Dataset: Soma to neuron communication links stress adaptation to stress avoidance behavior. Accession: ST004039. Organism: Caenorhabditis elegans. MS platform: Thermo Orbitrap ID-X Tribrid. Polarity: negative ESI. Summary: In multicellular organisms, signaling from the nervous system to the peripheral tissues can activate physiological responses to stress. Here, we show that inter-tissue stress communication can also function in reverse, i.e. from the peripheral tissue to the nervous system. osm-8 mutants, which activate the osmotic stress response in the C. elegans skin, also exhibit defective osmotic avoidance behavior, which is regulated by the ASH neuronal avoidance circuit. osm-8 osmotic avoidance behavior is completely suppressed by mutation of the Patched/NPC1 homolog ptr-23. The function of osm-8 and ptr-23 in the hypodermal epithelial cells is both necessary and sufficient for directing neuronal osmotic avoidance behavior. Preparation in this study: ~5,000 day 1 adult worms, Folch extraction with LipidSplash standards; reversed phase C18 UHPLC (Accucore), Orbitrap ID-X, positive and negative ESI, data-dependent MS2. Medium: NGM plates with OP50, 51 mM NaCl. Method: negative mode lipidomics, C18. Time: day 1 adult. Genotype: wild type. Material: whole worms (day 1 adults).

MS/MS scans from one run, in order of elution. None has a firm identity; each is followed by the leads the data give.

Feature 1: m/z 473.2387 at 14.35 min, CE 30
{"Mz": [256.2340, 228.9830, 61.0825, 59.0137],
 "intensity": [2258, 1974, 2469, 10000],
 "ann": ["", "", "", "C2H3O2-"]}
Annotation: Best ion formula, uncertain: C23H37O10-. This scan alone may not settle the call. Estimated probability 0.74. The spectrum may be mixed.

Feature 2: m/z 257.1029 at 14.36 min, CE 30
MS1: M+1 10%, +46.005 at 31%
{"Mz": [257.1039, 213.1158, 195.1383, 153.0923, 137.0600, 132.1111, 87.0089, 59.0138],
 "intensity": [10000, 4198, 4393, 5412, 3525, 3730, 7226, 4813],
 "ann": ["C12H17O6- precursor", "", "", "C9H13O2- (C3H4O4 lost)", "C8H9O2- (C4H8O4 lost)", "", "C3H3O3- (C9H14O3 lost)", "C2H3O2- (C10H14O4 lost)"]}
Annotation: The ion is C12H17O6-. This scan alone may not settle the call. Estimated probability 0.95.

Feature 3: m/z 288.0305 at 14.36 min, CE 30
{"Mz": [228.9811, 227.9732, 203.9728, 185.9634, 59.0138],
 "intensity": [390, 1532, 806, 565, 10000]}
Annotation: Tentative formulas, best first: C11H12Cl2N3O2- 0.19. The spectrum may be mixed.

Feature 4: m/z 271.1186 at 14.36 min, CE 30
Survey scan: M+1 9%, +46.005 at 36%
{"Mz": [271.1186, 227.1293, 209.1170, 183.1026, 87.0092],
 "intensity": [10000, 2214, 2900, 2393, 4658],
 "ann": ["C13H19O6- precursor", "C12H19O4- (CO2 lost)", "", "C10H15O3- (C3H4O3 lost)", "C3H3O3- (C10H16O3 lost)"]}
Annotation: Best ion formula, uncertain: C13H19O6-. Estimated probability 0.82.

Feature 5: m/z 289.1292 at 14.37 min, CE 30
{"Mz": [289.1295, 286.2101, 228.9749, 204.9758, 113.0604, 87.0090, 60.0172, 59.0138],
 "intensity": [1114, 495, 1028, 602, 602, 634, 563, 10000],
 "ann": ["C13H21O7- precursor", "", "", "", "C6H9O2- (C7H12O5 lost)", "C3H3O3-", "", "C2H3O2-"]}
Annotation: The ion is C13H21O7-. This scan alone may not settle the call. Estimated probability 0.90. The spectrum may be mixed.

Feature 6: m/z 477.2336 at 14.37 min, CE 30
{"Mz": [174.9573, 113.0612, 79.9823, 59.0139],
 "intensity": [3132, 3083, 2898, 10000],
 "ann": ["", "C6H9O2-", "", "C2H3O2-"]}
Annotation: Best ion formula, uncertain: C22H37O11-. Estimated probability 0.85. The spectrum may be mixed.

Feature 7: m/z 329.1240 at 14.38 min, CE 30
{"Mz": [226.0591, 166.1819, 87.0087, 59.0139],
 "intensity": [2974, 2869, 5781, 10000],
 "ann": ["", "", "C3H3O3-", "C2H3O2-"]}
Annotation: Best ion formula, uncertain: C15H21O8-. Estimated probability 0.89. The spectrum may be mixed.

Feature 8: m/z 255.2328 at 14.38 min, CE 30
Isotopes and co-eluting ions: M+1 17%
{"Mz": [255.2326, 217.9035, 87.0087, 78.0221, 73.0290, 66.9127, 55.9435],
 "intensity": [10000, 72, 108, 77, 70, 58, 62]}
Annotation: Best ion formula, uncertain: C16H31O2-. This scan alone may not settle the call.

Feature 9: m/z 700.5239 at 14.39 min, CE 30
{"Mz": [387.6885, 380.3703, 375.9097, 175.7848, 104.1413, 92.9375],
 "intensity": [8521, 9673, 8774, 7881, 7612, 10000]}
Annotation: Best ion formula, uncertain: C43H71O7-. The selected precursor is its M+1 isotope peak. The spectrum may be mixed.

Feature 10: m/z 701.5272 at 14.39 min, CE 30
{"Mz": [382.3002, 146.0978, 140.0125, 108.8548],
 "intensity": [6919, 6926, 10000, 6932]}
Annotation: Best ion formula, uncertain: C43H71O7-. The selected precursor is its M+2 isotope peak. The spectrum may be mixed.

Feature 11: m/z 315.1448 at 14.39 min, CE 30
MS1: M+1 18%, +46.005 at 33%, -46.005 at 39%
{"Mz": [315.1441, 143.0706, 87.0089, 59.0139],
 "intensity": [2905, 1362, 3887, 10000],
 "ann": ["C15H23O7- precursor", "C7H11O3- (C8H12O4 lost)", "C3H3O3-", "C2H3O2-"]}
Annotation: Best ion formula, uncertain: C15H23O7-. This scan alone may not settle the call. Estimated probability 0.81.

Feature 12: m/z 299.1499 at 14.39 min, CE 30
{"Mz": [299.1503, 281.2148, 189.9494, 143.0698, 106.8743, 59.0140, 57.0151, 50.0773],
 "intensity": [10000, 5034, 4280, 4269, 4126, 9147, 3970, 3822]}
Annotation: Best ion formula, uncertain: C15H23O6-. This scan alone may not settle the call. The spectrum may be mixed.

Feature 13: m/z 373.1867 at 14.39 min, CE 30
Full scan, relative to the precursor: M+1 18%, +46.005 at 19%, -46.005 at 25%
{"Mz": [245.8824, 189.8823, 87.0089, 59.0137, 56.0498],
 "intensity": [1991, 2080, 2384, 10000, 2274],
 "ann": ["", "", "C3H3O3-", "C2H3O2-", ""]}
Annotation: Best ion formula, uncertain: C18H29O8-. Estimated probability 0.85.

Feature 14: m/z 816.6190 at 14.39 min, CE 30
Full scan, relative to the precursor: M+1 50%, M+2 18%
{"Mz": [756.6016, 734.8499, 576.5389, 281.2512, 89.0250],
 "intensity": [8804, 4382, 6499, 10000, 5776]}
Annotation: Best ion formula, uncertain: C45H86NO11-.

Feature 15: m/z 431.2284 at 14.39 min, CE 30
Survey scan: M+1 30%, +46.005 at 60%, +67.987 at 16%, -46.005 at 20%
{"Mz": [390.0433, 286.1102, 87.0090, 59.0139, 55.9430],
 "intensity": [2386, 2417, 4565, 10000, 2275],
 "ann": ["", "", "C3H3O3-", "C2H3O2-", ""]}
Annotation: Best ion formula, uncertain: C21H35O9-. Estimated probability 0.54.

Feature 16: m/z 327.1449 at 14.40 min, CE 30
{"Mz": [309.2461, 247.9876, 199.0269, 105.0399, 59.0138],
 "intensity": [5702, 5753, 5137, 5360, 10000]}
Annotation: Best ion formula, uncertain: C16H23O7-. This scan alone may not settle the call. The spectrum may be mixed.
